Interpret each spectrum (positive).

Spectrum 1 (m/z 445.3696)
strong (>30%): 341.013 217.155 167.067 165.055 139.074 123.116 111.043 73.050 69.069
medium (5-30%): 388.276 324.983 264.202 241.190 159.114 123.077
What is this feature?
Tentative composition C29H49O3+. A better scan would help confirm this. tR 488 s.

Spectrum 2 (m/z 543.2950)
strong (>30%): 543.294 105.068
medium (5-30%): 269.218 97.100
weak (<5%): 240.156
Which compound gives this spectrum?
Tentative composition C29H44NaO8+. Another ion of the same compound would help confirm this. (p = 0.51). tR 494 s.

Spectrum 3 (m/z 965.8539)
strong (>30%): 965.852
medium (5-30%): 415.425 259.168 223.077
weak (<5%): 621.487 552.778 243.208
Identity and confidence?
Tentative composition C63H113O6+. A better scan would help confirm this. tR 495 s.

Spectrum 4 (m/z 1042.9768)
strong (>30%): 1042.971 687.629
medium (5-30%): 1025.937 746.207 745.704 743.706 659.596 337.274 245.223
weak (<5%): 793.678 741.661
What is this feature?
Likely formula C67H124O6 ([M+NH4]+, ion C67H128NO6+). Class: Glycerolipids. (p = 0.82). tR 509 s.
Peak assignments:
  1042.971 C67H128NO6+ precursor
  745.704 C49H93O4+
  741.661 C48H87NO4+•
  687.629 C45H83O4+
  659.596 C43H79O4+
  337.274 C21H37O3+

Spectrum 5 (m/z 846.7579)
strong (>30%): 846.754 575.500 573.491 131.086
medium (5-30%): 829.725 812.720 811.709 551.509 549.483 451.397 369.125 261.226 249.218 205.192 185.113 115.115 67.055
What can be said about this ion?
Composition C53H100NO6+; not identified further. tR 510 s.

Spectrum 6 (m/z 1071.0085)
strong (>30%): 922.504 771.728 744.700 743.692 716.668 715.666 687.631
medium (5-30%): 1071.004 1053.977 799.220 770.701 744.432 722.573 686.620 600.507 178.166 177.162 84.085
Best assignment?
Tentative composition C69H132NO6+. (p = 0.60). tR 511 s.
Peak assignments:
  1071.004 C69H132NO6+ precursor
  1053.977 C69H129O6+
  770.701 C50H92NO4+
  744.700 C49H92O4+•
  743.692 C49H91O4+
  716.668 C47H88O4+•
  687.631 C45H83O4+
  686.620 C45H82O4+•
  600.507 C39H68O4+•

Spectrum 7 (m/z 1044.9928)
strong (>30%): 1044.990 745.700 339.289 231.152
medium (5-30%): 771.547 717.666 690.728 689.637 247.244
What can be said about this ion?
Tentative composition C67H128NO6+. The selected precursor is its M+2 isotope peak. tR 516 s.

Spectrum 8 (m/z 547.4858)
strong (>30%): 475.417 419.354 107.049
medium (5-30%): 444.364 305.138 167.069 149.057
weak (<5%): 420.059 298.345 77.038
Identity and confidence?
Low-mass fragments fit 107.049 C7H7O+. Tentative formulas, best first: C34H63N2O3+ (65% of fragment height). tR 626 s.

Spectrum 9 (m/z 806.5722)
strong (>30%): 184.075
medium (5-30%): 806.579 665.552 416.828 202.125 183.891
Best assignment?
Tentative composition C46H81NO8P+. Class: Glycerophospholipids. (p = 0.81). tR 696 s.
Peak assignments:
  665.552 C44H73O4+
  184.075 C12H10NO+

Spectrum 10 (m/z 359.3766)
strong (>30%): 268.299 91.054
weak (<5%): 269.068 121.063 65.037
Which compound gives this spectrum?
Low-mass fragments fit 91.054 C7H7+. Tentative formulas, best first: C20H47N4O+ (87% of fragment height). tR 762 s.

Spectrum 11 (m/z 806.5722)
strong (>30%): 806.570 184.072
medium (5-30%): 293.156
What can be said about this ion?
Tentative composition C46H81NO8P+. A better scan would help confirm this. (p = 0.69). tR 793 s.
Peak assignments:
  806.570 C46H81NO8P+ precursor
  184.072 C9H12O4+•

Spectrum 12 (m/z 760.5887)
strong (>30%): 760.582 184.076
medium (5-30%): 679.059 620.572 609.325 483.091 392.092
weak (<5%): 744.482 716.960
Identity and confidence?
Likely formula C42H82NO8P ([M+H]+, ion C42H83NO8P+). Class: Glycerophospholipids. (p = 0.82). tR 816 s.
Peak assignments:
  760.582 C42H83NO8P+ precursor
  620.572 C36H79NO4P+
  184.076 C12H10NO+

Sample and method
MS platform: 6560 Q-TOF LC/MS
Study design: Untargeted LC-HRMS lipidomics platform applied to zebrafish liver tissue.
This injection: run type: pooled QC
Study: Lipidomics of zebrafish liver tissues
